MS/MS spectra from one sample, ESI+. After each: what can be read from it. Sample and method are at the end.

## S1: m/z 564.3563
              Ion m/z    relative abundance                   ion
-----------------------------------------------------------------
              117.090                    17            C6H13O2+
              120.079                    18
              129.102                    53
              130.102                    22
              133.085                   100            C6H13O3+
              136.069                    20
              169.134                    16
              177.111                    88            C8H17O4+
              199.113                    17            C14H15O+
              221.138                    26           C10H21O5+
              229.115                    19
              265.169                    18
              547.330                    32          C24H51O13+
              564.357                    22           precursor
Assignment: [M+NH4]+ of C24H50O13, probably dodecaethylene glycol, OCCOCCOCCOCCOCCOCCOCCOCCOCCOCCOCCOCCO. Class: Organooxygen compounds. Estimated probability 0.85. Observed at 3.8 min.
Ranked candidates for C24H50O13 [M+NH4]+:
- 0.85 dodecaethylene glycol, OCCOCCOCCOCCOCCOCCOCCOCCOCCOCCOCCOCCO
- 0.15 not listed

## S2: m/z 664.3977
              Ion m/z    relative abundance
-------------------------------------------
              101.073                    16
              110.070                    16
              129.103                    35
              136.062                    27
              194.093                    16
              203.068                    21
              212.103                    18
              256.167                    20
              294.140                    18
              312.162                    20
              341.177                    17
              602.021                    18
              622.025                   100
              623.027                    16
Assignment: Low-mass fragments fit 129.103 C6H13N2O+. No formula scored well. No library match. Observed at 3.7 min.

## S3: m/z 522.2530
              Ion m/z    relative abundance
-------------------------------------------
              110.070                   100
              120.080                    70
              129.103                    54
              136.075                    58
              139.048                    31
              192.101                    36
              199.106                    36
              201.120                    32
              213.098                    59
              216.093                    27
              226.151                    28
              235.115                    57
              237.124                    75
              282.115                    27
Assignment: Low-mass fragments fit 129.103 C6H13N2O+. No formula scored well. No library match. Observed at 3.9 min.

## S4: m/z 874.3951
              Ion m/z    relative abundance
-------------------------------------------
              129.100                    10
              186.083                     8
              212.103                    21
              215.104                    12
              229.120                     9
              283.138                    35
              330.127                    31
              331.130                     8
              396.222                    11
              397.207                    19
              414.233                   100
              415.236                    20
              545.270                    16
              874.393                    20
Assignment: C36H60N9O14S+; most likely C36H59N9O14S as [M+H]+. No structure assigned. Class: Carboxylic acids and derivatives. Estimated probability 0.89. Observed at 4.0 min.

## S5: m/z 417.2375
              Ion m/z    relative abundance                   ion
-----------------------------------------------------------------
              102.068                    17
              124.078                    11
              131.067                    12
              133.085                   100
              134.091                    10
              144.076                    35
              146.094                    11
              175.093                    11
              177.112                    51
              178.119                    13
              221.138                    11
              251.152                    14           C17H19N2+
              265.165                    10
              305.158                    15
Assignment: Ion formula probably C23H33N2O5+. A better scan would help confirm this. Estimated probability 0.84. Observed at 4.4 min.

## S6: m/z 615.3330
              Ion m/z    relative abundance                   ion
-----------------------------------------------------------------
              157.096                    17          C7H13N2O2+
              167.080                    37          C8H11N2O2+
              173.127                    18          C8H17N2O2+
              185.091                    58          C8H13N2O3+
              201.123                    52          C9H17N2O3+
              203.137                    19
              229.117                    14
              280.163                    35
              290.170                    11         C12H24N3O5+
              298.177                    18
              387.223                    69
              388.226                    17
              395.194                    12         C18H27N4O6+
              613.338                   100
Assignment: C27H47N6O10+; most likely C27H46N6O10 as [M+H]+. No structure assigned. Class: Polypeptides. Estimated probability 0.97. Observed at 4.0 min.

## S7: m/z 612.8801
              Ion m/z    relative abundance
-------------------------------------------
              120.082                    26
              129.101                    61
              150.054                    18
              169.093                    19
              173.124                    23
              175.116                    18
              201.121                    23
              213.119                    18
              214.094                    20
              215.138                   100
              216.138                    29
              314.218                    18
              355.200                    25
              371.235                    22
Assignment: No formula scored well. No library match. Observed at 4.5 min.

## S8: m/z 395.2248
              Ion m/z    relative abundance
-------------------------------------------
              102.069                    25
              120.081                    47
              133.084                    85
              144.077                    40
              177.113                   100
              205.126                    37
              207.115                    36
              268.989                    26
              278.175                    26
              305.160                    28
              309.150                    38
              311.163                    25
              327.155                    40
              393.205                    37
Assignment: Low-mass fragments fit 120.081 C8H10N+. Often a marker: 120.081 (phenylalanine immonium); isomers are possible. No formula scored well. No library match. Observed at 4.4 min.

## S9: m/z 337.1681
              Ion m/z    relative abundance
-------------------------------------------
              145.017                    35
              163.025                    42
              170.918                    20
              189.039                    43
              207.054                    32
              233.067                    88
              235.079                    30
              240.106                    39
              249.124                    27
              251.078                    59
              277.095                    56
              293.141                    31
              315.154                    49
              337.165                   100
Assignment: Likely calcium adduct ion: CaC17H29O4+. Estimated probability 0.61. Observed at 4.1 min.

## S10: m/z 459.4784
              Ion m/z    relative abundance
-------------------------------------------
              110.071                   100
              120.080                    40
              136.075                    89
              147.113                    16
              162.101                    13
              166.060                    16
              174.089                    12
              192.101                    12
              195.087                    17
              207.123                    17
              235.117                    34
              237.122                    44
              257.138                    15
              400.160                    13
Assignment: Low-mass fragments fit 120.080 C8H10N+. Often a marker: 120.080 (phenylalanine immonium); isomers are possible. No formula scored well. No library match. Observed at 4.2 min.

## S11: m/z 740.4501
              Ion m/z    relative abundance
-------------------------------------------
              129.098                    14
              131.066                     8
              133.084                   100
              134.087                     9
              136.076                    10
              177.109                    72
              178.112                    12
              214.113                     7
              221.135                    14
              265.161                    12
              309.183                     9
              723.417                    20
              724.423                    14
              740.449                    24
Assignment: Low-mass fragments fit 136.076 C8H10NO+. No formula scored well. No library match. Observed at 4.3 min.

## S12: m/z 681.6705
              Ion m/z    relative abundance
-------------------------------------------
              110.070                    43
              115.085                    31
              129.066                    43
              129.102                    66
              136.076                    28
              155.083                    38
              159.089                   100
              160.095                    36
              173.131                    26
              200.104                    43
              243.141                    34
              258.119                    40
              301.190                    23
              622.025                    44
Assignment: Low-mass fragments fit 115.085 C5H11N2O+. No formula scored well. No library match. Observed at 3.7 min.

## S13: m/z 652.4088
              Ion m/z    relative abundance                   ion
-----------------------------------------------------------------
              110.069                    15
              127.084                    11
              129.103                    12
              131.072                    11
              133.085                   100            C6H13O3+
              134.088                    12
              152.060                    12
              175.095                    15            C8H15O4+
              177.110                    72            C8H17O4+
              221.138                    22           C10H21O5+
              223.150                    20
              431.215                    12
              635.383                    34          C28H59O15+
              652.409                    15           precursor
Assignment: [M+NH4]+ of C28H58O15, probably HO-PEG14-OH, OCCOCCOCCOCCOCCOCCOCCOCCOCCOCCOCCOCCOCCOCCO. Class: Organooxygen compounds. Estimated probability 0.85. Observed at 4.0 min.
Ranked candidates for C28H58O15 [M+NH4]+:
- 0.85 HO-PEG14-OH, OCCOCCOCCOCCOCCOCCOCCOCCOCCOCCOCCOCCOCCOCCO
- 0.15 not listed

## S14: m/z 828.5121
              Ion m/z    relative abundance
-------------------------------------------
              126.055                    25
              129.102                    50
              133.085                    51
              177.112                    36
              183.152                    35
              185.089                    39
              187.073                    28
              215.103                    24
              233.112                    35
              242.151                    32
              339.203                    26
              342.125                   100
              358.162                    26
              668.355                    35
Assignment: Ion formula probably C36H78NO19+. A better scan would help confirm this. Observed at 4.5 min.

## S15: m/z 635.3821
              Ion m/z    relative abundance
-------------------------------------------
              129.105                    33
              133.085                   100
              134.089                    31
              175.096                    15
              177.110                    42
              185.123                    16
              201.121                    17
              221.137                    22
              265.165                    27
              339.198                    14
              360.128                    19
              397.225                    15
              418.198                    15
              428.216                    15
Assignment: Ion formula probably C28H59O15+. A better scan would help confirm this. Much of the strong signal is not assigned to this ion. Observed at 4.0 min.

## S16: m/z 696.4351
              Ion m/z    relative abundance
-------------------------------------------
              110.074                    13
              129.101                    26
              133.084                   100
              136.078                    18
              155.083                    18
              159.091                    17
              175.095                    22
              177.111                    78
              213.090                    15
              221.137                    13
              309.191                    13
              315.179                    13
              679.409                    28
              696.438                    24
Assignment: Ion formula probably C30H66NO16+. Observed at 4.1 min.

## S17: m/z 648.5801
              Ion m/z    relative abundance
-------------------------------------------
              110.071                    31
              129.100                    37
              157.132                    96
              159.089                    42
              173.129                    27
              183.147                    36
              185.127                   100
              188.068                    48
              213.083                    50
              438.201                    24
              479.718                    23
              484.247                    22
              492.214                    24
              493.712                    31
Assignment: No formula scored well. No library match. Observed at 4.2 min.

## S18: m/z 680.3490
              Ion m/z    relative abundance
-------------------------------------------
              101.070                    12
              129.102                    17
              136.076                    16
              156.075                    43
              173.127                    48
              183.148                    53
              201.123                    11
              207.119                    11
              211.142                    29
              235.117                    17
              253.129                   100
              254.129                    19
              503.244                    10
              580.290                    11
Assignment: Low-mass fragments fit 136.076 C8H10NO+, 101.070 C4H9N2O+. Often a marker: 136.076 (tyrosine immonium); isomers are possible. No formula scored well. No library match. Observed at 4.4 min.

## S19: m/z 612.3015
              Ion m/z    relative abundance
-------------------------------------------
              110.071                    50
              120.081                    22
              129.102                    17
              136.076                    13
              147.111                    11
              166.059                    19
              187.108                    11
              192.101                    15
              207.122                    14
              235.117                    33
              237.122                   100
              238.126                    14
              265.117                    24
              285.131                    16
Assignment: Low-mass fragments fit 147.111 C6H15N2O2+, 136.076 C8H10NO+, 120.081 C8H10N+. Often a marker: 120.081 (phenylalanine immonium); isomers are possible. No formula scored well. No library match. Observed at 4.2 min.

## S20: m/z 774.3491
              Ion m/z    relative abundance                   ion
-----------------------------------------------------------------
              158.044                    33            C6H8NO4+
              203.065                    15          C7H11N2O5+
              231.060                    52
              273.070                    40
              360.103                    12
              388.098                   100
              389.098                    16
              473.185                    36
              474.191                    11
              501.181                    57
              502.184                    17
              572.217                    32
              573.219                    12
              643.252                    12
Assignment: Ion formula probably C32H52N7O15+. Estimated probability 0.55. Observed at 4.5 min.

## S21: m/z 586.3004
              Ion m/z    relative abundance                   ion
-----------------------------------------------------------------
              110.070                    78             C5H8N3+
              120.081                   100             C8H10N+
              129.101                    88           C6H13N2O+
              155.084                    20
              156.076                    48          C6H10N3O2+
              187.144                    19          C9H19N2O2+
              199.112                    25            C14H15O+
              214.118                    20          C9H16N3O3+
              219.147                    68          C13H19N2O+
              249.096                    26         C11H13N4O3+
              267.109                    19         C11H15N4O4+
              298.182                    18
              301.147                    19
              413.252                    23         C23H33N4O3+
Assignment: Ion formula probably C33H40N5O5+. Estimated probability 0.52. Observed at 4.1 min.

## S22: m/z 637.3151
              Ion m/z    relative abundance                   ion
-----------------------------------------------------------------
              110.071                    36             C5H8N3+
              120.080                    27             C8H10N+
              129.104                    27
              133.085                   100            C6H13O3+
              175.117                    36          C6H15N4O2+
              177.111                    34
              183.148                    31          C10H19N2O+
              185.058                    28
              185.167                    36
              201.122                    46
              209.101                    28
              231.114                    27
              602.023                    36
              637.308                    47           precursor
Assignment: C27H46N6NaO10+; most likely C27H46N6O10 as [M+Na]+. No structure assigned. This ion alone may not settle the call. Estimated probability 0.83. Observed at 4.0 min.

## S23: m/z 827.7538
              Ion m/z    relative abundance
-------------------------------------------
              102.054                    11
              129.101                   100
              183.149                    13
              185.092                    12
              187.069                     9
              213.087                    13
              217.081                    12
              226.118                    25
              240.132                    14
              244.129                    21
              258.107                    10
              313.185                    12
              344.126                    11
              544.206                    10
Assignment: Low-mass fragments fit 102.054 C4H8NO2+. No formula scored well. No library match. Observed at 3.7 min.

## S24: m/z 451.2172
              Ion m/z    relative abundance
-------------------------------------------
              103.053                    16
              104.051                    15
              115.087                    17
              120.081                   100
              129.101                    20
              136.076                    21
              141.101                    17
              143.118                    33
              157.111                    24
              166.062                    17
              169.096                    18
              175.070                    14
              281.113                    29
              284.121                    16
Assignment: Low-mass fragments fit 136.076 C8H10NO+, 120.081 C8H10N+, 115.087 C5H11N2O+. Often a marker: 136.076 (tyrosine immonium), 120.081 (phenylalanine immonium); isomers are possible. No formula scored well. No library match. Observed at 3.9 min.

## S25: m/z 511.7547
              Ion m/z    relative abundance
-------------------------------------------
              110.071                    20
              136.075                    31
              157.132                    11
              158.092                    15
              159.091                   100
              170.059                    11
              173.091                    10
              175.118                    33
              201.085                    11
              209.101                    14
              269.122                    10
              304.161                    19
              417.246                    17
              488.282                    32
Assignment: No formula scored well. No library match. Observed at 3.7 min.

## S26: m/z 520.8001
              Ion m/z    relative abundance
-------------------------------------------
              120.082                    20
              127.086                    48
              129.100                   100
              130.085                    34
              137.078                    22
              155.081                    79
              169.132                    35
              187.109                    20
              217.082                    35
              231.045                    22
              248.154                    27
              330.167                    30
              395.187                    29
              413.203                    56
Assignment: Low-mass fragments fit 120.082 C8H10N+. Often a marker: 120.082 (phenylalanine immonium); isomers are possible. No formula scored well. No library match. Observed at 3.8 min.

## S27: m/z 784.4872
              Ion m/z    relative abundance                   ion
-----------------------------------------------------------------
              129.101                    22
              131.069                    10            C6H11O3+
              133.085                   100            C6H13O3+
              134.087                    23
              137.079                     9            C5H13O4+
              175.095                    16            C8H15O4+
              177.111                    61            C8H17O4+
              178.113                    10
              221.137                    14           C10H21O5+
              309.188                    18           C14H29O7+
              441.268                    11
              767.462                    18          C34H71O18+
              768.473                    12
              784.488                    26           precursor
Assignment: [M+NH4]+ of C34H70O18; a weak lead is HO-PEG17-OH, OCCOCCOCCOCCOCCOCCOCCOCCOCCOCCOCCOCCOCCOCCOCCOCCOCCO or something close to it. Estimated probability 0.69. Observed at 4.4 min.
Ranked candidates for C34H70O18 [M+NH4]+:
- 0.33 HO-PEG17-OH, OCCOCCOCCOCCOCCOCCOCCOCCOCCOCCOCCOCCOCCOCCOCCOCCOCCO
- 0.67 not listed

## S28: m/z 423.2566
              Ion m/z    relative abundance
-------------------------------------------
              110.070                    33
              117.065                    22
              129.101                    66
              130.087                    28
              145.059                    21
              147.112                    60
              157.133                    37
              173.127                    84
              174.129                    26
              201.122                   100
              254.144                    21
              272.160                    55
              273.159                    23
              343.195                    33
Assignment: Low-mass fragments fit 147.112 C6H15N2O2+, 117.065 C4H9N2O2+. No formula scored well. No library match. Observed at 3.8 min.

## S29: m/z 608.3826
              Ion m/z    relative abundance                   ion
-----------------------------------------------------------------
               89.060                    10             C4H9O2+
              110.070                     8
              133.085                   100            C6H13O3+
              134.090                     8
              175.095                    13            C8H15O4+
              177.112                    64            C8H17O4+
              178.114                     9
              201.123                    11
              265.165                    10           C12H25O6+
              301.112                    10          C10H21O10+
              321.160                     8
              330.166                     8
              591.361                    19          C26H55O14+
              592.363                    15
Assignment: [M+NH4]+ of C26H54O14, probably HO-PEG13-OH, OCCOCCOCCOCCOCCOCCOCCOCCOCCOCCOCCOCCOCCO. Class: Organooxygen compounds. Estimated probability 0.85. Observed at 3.9 min.
Ranked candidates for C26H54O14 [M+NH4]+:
- 0.85 HO-PEG13-OH, OCCOCCOCCOCCOCCOCCOCCOCCOCCOCCOCCOCCOCCO
- 0.15 not listed

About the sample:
Source: Homo sapiens
MS platform: maXis
Material: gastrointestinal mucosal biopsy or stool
Method: aqueous extract, maXis
Dataset: Human dataset
